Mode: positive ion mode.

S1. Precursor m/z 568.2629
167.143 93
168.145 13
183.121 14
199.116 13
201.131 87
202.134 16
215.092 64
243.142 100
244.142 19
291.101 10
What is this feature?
No formula scored well. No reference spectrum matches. Eluted at 11.6 min.

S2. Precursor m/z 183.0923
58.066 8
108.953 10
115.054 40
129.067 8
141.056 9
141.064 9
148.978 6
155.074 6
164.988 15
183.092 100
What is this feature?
[M+H]+ of C12H10N2; best candidate, uncertain: Harman, Cc1nccc2c1[nH]c1ccccc12. Eluted at 13.3 min.

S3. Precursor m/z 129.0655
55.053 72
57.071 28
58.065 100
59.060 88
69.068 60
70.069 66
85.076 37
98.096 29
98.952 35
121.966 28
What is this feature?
Ion formula C5H9N2O2+; adduct and structure open. This scan alone may not settle the call. Eluted at 13.3 min.

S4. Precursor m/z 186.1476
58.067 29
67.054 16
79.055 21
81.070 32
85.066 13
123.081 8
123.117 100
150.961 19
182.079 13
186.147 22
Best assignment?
Ion formula probably C10H20NO2+. Eluted at 16.0 min.
Fragment ions: m/z 67.054 C5H7+ | m/z 79.055 C6H7+ | m/z 81.070 C6H9+ | m/z 123.081 C8H11O+ (C2H9NO lost) | m/z 123.117 C9H15+ (CH5NO2 lost)

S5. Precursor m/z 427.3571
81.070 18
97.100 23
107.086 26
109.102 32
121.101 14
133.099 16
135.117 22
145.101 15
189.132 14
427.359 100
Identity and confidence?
Ion formula C29H47O2+; adduct and structure open. Eluted at 11.3 min.

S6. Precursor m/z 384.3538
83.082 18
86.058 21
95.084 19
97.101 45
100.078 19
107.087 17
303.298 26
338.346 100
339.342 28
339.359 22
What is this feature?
Low-mass fragments fit 97.101 C7H13+. No formula scored well. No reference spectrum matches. Eluted at 12.4 min.

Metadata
Sample origin: Dictyotales
MS platform: UHPLC-ESI-MS qTof
Preparation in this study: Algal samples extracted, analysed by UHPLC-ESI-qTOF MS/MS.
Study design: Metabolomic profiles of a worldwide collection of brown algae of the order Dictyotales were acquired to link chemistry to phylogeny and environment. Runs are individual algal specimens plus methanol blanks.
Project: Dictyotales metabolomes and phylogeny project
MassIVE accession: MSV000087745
